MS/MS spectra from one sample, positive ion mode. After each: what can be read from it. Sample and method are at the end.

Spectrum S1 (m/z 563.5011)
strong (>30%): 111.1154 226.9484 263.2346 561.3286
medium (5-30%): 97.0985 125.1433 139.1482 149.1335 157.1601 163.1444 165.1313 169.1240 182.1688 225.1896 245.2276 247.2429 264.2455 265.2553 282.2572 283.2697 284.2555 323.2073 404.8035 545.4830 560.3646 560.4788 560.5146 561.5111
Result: By mass alone: 163.1444 C7H19N2O2+, 149.1335 C11H17+, 139.1482 C10H19+. Formula: undetermined. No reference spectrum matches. Eluted at 10.1 min.

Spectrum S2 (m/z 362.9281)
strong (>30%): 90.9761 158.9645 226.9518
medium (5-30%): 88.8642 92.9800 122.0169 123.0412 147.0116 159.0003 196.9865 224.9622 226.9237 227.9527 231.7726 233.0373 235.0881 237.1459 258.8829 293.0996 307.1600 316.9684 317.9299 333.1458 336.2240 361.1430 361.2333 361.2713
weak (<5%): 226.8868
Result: Likely inorganic or metal-containing ion. Eluted at 10.1 min.

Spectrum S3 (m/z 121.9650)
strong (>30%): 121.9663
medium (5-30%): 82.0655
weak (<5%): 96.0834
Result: Likely inorganic or metal-containing ion. A better scan would help confirm this. Eluted at 10.2 min.

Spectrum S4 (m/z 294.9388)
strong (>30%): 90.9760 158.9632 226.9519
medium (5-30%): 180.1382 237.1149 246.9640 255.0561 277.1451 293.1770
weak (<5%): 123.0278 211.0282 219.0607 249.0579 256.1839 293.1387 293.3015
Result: Likely inorganic or metal-containing ion. Eluted at 10.2 min.

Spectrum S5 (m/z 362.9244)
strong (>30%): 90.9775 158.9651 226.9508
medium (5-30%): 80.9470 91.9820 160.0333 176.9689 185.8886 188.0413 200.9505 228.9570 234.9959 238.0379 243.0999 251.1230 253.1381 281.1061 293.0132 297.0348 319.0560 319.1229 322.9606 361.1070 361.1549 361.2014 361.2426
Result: Likely inorganic or metal-containing ion. Eluted at 10.2 min.

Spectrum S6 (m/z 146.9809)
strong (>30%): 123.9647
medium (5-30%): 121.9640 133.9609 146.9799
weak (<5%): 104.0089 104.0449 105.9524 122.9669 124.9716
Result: Likely inorganic or metal-containing ion. Eluted at 10.3 min.

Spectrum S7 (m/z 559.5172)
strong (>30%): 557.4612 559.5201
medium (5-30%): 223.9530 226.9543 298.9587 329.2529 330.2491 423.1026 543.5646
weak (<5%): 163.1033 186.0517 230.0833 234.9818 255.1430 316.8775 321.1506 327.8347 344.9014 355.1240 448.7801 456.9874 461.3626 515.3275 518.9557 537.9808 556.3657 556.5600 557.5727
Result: Best ion formula, uncertain: C34H68N2NaO2+. This ion alone may not settle the call. Eluted at 10.3 min.

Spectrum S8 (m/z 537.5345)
strong (>30%): 282.2827 [C18H36NO+] 537.5366 [C34H69N2O2+ (precursor)]
medium (5-30%): 123.1153 159.9674 233.0788 256.2699 258.2232 [C18H28N+] 264.2737 271.2738 281.2977 [C18H37N2+] 283.2870 299.3055 [C18H39N2O+] 535.3248
weak (<5%): 133.0117 191.0093 198.0825 226.9490 231.9734 252.9616 263.2403 [C18H31O+] 300.3193 301.3179 335.1636 336.8970 402.2156 403.0037 417.1766 470.3398
Result: [M+H]+ of C34H68N2O2; a weak lead is N-[2-(hexadecanoylamino)ethyl]hexadecanamide, CCCCCCCCCCCCCCCC(=O)NCCNC(=O)CCCCCCCCCCCCCCC or something close to it. A better scan would help confirm this. Eluted at 10.3 min.
Candidates for C34H68N2O2 [M+H]+, with the chance of each: N-[2-(hexadecanoylamino)ethyl]hexadecanamide, CCCCCCCCCCCCCCCC(=O)NCCNC(=O)CCCCCCCCCCCCCCC, p=60% | not listed, p=40%

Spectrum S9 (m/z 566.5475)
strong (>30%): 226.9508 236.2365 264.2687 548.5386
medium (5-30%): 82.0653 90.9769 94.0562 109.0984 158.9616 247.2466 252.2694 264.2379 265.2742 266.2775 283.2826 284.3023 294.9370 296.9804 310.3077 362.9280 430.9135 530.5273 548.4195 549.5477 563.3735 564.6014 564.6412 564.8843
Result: Neutral losses: H2O to 548.5386. By mass alone: 82.0653 C5H8N+. Formula: undetermined. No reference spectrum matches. Eluted at 10.4 min.

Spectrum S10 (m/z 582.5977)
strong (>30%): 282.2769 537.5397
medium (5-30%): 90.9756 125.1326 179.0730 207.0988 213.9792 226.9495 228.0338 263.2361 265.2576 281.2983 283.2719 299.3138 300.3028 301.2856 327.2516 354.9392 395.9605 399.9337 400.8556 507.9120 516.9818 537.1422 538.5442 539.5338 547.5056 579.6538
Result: Best ion formula, uncertain: C36H76N3O2+. A better scan would help confirm this. Eluted at 10.4 min.

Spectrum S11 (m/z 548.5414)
strong (>30%): 264.2694 [C18H34N+] 298.3499 [C20H44N+] 548.5436 [C36H70NO2+ (precursor)]
medium (5-30%): 90.9743 126.1466 185.1929 193.0597 226.9547 236.2388 [C16H30N+] 242.9297 252.2674 263.9542 265.2724 266.1405 278.2846 [C19H36N+] 299.3482 378.0148 409.0257 431.8594 481.2192 524.8985 531.5760 534.5789 545.2498 545.3627 545.8500 546.3887 546.4753
Result: Best ion formula, uncertain: C36H70NO2+. Likely class: Sphingolipids. Eluted at 10.4 min.

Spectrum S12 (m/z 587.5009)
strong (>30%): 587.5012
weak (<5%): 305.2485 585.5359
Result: Best ion formula, uncertain: C36H68NaO4+. This ion alone may not settle the call. Eluted at 10.5 min.

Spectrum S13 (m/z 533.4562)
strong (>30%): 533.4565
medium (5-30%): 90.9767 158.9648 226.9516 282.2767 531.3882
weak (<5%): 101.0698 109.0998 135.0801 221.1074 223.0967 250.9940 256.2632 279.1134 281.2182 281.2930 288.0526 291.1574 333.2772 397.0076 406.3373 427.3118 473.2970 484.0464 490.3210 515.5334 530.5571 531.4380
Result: Best ion formula, uncertain: C29H61N2O6+. A better scan would help confirm this. Eluted at 10.5 min.

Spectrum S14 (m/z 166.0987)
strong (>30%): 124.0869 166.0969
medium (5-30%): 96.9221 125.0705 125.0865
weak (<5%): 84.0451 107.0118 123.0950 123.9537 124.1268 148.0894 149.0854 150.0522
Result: Neutral losses: C2H2O to 124.0869. Ranked ion formulas (unconfirmed): C8H12N3O+ 0.89. The first would be C8H11N3O as [M+H]+. Under C8H12N3O+: fragments: 125.0705 C6H9N2O+, 124.0869 C6H10N3+. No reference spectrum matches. Eluted at 10.5 min.

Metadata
Source: Homo sapiens
Mass spectrometer: impact
Preparation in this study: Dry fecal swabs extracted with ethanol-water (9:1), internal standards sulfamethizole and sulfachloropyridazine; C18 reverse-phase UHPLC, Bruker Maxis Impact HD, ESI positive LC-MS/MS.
Time: day 12
Method: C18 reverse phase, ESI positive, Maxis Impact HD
Material: feces
Clinical group: healthy
Extract: ethanol-water (9:1)
Study: Malawi Legume Study
Tags: Stool, metabolomics
MassIVE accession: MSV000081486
